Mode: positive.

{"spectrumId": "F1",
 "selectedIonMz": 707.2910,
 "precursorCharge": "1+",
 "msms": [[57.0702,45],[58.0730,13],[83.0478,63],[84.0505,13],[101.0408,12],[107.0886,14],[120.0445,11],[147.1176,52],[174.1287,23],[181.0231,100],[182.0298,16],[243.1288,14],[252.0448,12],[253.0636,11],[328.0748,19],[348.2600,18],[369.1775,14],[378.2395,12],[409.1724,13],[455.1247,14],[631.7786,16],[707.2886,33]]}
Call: Small ions: 57.0702 C4H9+. Tentative formulas, best first: C37H47N4O6S2+ 0.23. Elutes at 2.9 min.

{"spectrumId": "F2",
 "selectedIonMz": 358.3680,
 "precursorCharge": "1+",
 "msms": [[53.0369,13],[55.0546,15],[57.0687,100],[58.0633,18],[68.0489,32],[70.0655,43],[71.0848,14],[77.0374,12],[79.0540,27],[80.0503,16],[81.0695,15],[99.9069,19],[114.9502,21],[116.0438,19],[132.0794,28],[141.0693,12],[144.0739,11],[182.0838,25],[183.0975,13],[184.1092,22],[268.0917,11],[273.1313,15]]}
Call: Ion formula probably C22H48NO2+. Class: Fatty Acyls. Elutes at 2.9 min.
Fragment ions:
- m/z 53.0369 C4H5+
- m/z 55.0546 C4H7+
- m/z 57.0687 C4H9+
- m/z 71.0848 C5H11+
- m/z 79.0540 C6H7+
- m/z 81.0695 C6H9+

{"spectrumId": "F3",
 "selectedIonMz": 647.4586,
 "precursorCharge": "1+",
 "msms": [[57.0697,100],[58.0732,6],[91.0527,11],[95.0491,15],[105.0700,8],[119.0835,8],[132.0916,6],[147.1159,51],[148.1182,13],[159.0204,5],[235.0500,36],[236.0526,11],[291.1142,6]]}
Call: Tentatively Irgafos 168, CC(C)(C)c1ccc(OP(Oc2ccc(C(C)(C)C)cc2C(C)(C)C)Oc2ccc(C(C)(C)C)cc2C(C)(C)C)c(C(C)(C)C)c1 (C42H63O3P, [M+H]+). Elutes at 2.9 min.
Candidates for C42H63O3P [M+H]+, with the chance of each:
- Irgafos 168, CC(C)(C)c1ccc(OP(Oc2ccc(C(C)(C)C)cc2C(C)(C)C)Oc2ccc(C(C)(C)C)cc2C(C)(C)C)c(C(C)(C)C)c1 53%
- not listed 47%
Fragment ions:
- m/z 57.0697 C4H9+
- m/z 91.0527 C7H7+
- m/z 105.0700 C8H9+
- m/z 119.0835 C9H11+
- m/z 147.1159 C11H15+
- m/z 159.0204 C6H8O3P+
- m/z 235.0500 C12H12O3P+

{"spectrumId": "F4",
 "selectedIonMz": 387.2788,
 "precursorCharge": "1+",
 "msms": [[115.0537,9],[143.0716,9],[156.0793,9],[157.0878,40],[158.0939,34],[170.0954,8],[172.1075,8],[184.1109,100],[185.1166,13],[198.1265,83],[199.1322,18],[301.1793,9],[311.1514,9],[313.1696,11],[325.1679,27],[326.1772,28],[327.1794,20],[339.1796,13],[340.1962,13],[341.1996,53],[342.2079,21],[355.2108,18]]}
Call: Ion formula probably C27H35N2+. Some main peaks are unassigned, so the spectrum may be mixed. Elutes at 2.9 min.

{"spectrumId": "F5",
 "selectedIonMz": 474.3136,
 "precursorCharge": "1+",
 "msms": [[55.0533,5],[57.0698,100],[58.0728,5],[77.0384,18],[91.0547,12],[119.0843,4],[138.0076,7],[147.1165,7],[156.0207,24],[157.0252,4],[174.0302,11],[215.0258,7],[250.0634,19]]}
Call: Ion formula probably C28H45NO3P+. Class: Benzene and substituted derivatives. Elutes at 2.9 min.
Candidates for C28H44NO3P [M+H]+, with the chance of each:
- CC(C)(C)c1ccc(OP(N)(=O)Oc2ccc(C(C)(C)C)cc2C(C)(C)C)c(C(C)(C)C)c1 (in silico) 15%
- not listed 85%
Fragment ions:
- m/z 55.0533 C4H7+
- m/z 57.0698 C4H9+
- m/z 77.0384 C6H5+
- m/z 91.0547 C7H7+
- m/z 119.0843 C9H11+
- m/z 147.1165 C11H15+
- m/z 174.0302 C6H9NO3P+

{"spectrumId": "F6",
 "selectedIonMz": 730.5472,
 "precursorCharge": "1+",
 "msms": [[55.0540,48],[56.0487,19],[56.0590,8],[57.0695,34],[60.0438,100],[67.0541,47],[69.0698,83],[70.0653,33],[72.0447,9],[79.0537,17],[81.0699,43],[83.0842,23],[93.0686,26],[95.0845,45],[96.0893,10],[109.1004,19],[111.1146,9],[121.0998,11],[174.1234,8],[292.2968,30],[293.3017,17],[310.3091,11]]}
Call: Small ions: 83.0842 C6H11+, 81.0699 C6H9+, 72.0447 C3H6NO+, 70.0653 C4H8N+, 69.0698 C5H9+, 60.0438 C2H6NO+, 57.0695 C4H9+, 56.0487 C3H6N+, 55.0540 C4H7+. Commonly read as 70.0653 (proline immonium), though other structures fit. Tentative formulas, best first: C40H76NO10+ 0.09. Elutes at 2.9 min.

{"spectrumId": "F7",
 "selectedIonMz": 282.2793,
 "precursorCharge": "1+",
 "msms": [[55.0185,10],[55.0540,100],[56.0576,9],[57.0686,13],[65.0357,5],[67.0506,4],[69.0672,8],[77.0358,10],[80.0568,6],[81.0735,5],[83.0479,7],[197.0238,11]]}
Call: Composition C18H36NO+; not identified further. This scan alone may not settle the call. Elutes at 2.9 min.
Fragment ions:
- m/z 55.0185 C3H3O+
- m/z 55.0540 C4H7+
- m/z 57.0686 C4H9+
- m/z 83.0479 C5H7O+

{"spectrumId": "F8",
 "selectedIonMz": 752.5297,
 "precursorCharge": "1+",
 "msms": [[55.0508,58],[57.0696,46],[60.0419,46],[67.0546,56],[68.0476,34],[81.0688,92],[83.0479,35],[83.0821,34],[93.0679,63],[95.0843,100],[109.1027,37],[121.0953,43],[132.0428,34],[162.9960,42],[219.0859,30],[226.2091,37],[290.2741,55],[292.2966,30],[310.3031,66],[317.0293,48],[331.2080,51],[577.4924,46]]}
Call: Ion formula probably C42H74NO10+. Elutes at 2.9 min.

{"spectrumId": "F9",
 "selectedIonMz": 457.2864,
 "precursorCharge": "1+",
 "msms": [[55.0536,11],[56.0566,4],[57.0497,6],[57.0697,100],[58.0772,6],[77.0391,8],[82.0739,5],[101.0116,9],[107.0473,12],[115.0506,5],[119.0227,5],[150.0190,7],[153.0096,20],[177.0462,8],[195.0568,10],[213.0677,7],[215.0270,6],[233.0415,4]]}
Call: C28H42O3P+; most likely C28H41O3P as [M+H]+. No structure assigned. Class: Benzene and substituted derivatives. Elutes at 3.0 min.
Fragment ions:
- m/z 55.0536 C4H7+
- m/z 57.0697 C4H9+
- m/z 77.0391 C6H5+

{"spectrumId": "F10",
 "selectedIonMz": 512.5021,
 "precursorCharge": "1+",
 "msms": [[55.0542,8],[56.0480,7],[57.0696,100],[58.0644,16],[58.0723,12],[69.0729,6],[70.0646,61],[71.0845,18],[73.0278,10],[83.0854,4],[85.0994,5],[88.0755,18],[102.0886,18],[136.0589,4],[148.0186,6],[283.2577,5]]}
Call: Tentative formulas, best first: C32H66NO3+ 0.74. If C32H66NO3+: fragment formulas: 88.0755 C4H10NO+, 85.0994 C6H13+, 83.0854 C6H11+, 73.0278 C3H5O2+, 71.0845 C5H11+, 70.0646 C4H8N+, 58.0644 C3H8N+, 57.0696 C4H9+, 56.0480 C3H6N+, 55.0542 C4H7+. Elutes at 3.0 min.

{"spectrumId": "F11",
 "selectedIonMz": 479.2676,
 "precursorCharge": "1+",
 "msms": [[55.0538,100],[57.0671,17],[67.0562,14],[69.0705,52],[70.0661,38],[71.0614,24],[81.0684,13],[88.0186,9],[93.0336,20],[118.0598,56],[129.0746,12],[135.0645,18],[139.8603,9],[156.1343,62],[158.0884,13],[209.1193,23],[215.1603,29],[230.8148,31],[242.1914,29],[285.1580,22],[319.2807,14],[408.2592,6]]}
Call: Small ions: 71.0614 C3H7N2+, 70.0661 C4H8N+, 69.0705 C5H9+, 55.0538 C4H7+. Commonly read as 70.0661 (proline immonium), though other structures fit. Elutes at 3.0 min.

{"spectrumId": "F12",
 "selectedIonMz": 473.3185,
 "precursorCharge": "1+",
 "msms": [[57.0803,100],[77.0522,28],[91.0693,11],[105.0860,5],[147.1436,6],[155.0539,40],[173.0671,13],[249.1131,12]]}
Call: Composition C29H46O3P+; not identified further. This scan alone may not settle the call. Some main peaks are unassigned, so the spectrum may be mixed. Elutes at 3.1 min.

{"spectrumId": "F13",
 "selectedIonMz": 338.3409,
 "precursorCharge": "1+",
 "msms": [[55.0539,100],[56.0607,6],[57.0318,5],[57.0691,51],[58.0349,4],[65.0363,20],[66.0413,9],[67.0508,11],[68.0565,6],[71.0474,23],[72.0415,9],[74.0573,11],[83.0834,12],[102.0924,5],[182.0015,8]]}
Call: Composition C22H44NO+; not identified further. This scan alone may not settle the call. Elutes at 3.1 min.
Fragment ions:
- m/z 55.0539 C4H7+
- m/z 57.0318 C3H5O+
- m/z 57.0691 C4H9+
- m/z 71.0474 C4H7O+
- m/z 102.0924 C5H12NO+

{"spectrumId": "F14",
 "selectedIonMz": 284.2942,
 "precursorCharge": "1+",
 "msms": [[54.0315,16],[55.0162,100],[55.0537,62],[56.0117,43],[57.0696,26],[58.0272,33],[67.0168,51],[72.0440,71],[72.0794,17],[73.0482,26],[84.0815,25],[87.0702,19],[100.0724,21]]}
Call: C18H38NO+; most likely C18H37NO as [M+H]+. No structure assigned. Elutes at 3.1 min.
Fragment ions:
- m/z 55.0162 C3H3O+
- m/z 55.0537 C4H7+
- m/z 57.0696 C4H9+
- m/z 58.0272 C2H4NO+
- m/z 72.0440 C3H6NO+
- m/z 72.0794 C4H10N+
- m/z 84.0815 C5H10N+

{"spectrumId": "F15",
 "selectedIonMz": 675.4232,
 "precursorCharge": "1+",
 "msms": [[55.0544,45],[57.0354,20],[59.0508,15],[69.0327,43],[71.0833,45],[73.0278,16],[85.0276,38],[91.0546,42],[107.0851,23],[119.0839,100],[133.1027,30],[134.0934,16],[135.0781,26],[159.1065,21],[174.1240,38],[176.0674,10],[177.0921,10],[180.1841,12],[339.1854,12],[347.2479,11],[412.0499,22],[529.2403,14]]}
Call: Small ions: 91.0546 C7H7+, 73.0278 C3H5O2+, 55.0544 C4H7+. Commonly read as 91.0546 (benzyl or tropylium), though other structures fit. Elutes at 3.1 min.

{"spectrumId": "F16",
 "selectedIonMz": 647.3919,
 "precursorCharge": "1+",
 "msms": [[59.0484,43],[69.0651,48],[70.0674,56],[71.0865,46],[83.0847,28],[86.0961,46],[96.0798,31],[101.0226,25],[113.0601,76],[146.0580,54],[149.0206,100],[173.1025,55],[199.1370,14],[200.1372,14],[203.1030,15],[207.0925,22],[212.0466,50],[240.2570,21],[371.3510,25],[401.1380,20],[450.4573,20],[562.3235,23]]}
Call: Small ions: 86.0961 C5H12N+, 83.0847 C6H11+, 71.0865 C5H11+, 59.0484 C3H7O+. Commonly read as 86.0961 (leucine or isoleucine immonium), though other structures fit. Elutes at 3.1 min.

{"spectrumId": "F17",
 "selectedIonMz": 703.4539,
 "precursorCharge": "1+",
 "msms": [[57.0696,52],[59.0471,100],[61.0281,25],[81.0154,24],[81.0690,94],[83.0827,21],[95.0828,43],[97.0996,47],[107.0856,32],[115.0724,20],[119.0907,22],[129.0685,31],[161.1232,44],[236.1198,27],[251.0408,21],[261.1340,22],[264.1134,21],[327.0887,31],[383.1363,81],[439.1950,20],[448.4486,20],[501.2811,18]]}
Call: Small ions: 107.0856 C8H11+, 97.0996 C7H13+, 61.0281 C2H5O2+, 57.0696 C4H9+. Elutes at 3.3 min.

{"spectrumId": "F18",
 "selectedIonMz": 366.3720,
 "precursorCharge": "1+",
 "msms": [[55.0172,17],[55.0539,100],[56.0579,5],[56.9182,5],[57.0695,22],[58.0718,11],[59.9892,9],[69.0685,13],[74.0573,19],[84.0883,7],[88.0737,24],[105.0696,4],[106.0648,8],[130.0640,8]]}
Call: Tentative formulas, best first: C24H48NO+ 0.59. If right, neutral C24H47NO, [M+H]+. If C24H48NO+: fragment formulas: 105.0696 C8H9+, 69.0685 C5H9+, 57.0695 C4H9+, 55.0539 C4H7+, 55.0172 C3H3O+. Elutes at 3.3 min.

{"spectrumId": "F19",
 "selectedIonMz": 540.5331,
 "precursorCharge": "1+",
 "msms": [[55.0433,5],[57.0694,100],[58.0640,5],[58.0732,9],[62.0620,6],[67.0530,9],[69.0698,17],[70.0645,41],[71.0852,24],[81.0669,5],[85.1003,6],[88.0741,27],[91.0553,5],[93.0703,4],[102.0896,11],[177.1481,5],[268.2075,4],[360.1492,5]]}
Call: Tentative formulas, best first: C34H70NO3+ 0.80. If right, neutral C34H69NO3, [M+H]+. If C34H70NO3+: assigned ions: 177.1481 C9H21O3+, 102.0896 C5H12NO+, 93.0703 C7H9+, 91.0553 C7H7+, 88.0741 C4H10NO+, 85.1003 C6H13+, 71.0852 C5H11+, 70.0645 C4H8N+, 69.0698 C5H9+, 67.0530 C5H7+, 58.0640 C3H8N+, 57.0694 C4H9+. Elutes at 3.3 min.

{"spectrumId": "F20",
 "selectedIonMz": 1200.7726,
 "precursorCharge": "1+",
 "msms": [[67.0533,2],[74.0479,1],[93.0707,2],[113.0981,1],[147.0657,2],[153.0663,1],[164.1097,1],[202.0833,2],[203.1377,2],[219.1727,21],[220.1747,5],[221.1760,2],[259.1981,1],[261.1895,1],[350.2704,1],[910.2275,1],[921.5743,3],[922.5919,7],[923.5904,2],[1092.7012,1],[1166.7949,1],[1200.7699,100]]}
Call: Likely Antioxidant 1010, CC(C)(C)c1cc(CCC(=O)OCC(COC(=O)CCc2cc(C(C)(C)C)c(O)c(C(C)(C)C)c2)(COC(=O)CCc2cc(C(C)(C)C)c(O)c(C(C)(C)C)c2)COC(=O)CCc2cc(C(C)(C)C)c(O)c(C(C)(C)C)c2)cc(C(C)(C)C)c1O (C73H108O12, [M+Na]+). Class: Carboxylic acids and derivatives. What was isolated is the M+1 isotope of that ion. Elutes at 3.3 min.

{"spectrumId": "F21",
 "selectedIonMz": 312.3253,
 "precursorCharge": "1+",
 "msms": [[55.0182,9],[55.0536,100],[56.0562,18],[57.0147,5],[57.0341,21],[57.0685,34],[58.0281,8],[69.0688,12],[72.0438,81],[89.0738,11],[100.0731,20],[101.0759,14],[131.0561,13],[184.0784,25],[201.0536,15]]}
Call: C20H42NO+; most likely C20H41NO as [M+H]+. No structure assigned. Class: Fatty Acyls. Elutes at 3.3 min.
Candidates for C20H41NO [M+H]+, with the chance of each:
- N,N-dimethyloctadecanamide, CCCCCCCCCCCCCCCCCC(=O)N(C)C 30%
- not listed 70%
Fragment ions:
- m/z 55.0182 C3H3O+
- m/z 55.0536 C4H7+
- m/z 57.0341 C3H5O+
- m/z 57.0685 C4H9+
- m/z 58.0281 C2H4NO+
- m/z 69.0688 C5H9+
- m/z 72.0438 C3H6NO+

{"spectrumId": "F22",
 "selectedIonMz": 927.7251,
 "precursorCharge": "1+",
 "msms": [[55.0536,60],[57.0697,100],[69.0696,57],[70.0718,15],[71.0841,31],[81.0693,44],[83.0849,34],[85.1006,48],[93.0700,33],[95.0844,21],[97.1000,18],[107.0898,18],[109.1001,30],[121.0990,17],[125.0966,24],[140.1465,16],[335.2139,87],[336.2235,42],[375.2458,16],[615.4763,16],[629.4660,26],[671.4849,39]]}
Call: Ion formula probably C55H100NaO9+. Elutes at 3.4 min.
Fragment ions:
- m/z 55.0536 C4H7+
- m/z 57.0697 C4H9+
- m/z 69.0696 C5H9+
- m/z 71.0841 C5H11+
- m/z 81.0693 C6H9+
- m/z 83.0849 C6H11+
- m/z 85.1006 C6H13+
- m/z 93.0700 C7H9+
- m/z 97.1000 C7H13+
- m/z 109.1001 C8H13+
- m/z 125.0966 C8H13O+
- m/z 375.2458 C21H36NaO4+
- m/z 629.4660 C35H65O9+
- m/z 671.4849 C39H68NaO7+

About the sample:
Source: Antarctic bacteria
Acquired on: Agilent QTOF
Sample metadata: treatment: lipopolysaccharide (LPS); medium: IMA
Dataset: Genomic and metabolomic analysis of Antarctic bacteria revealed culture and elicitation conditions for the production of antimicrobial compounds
Keywords: Metabolome, Antarctic, Bacteria
Repository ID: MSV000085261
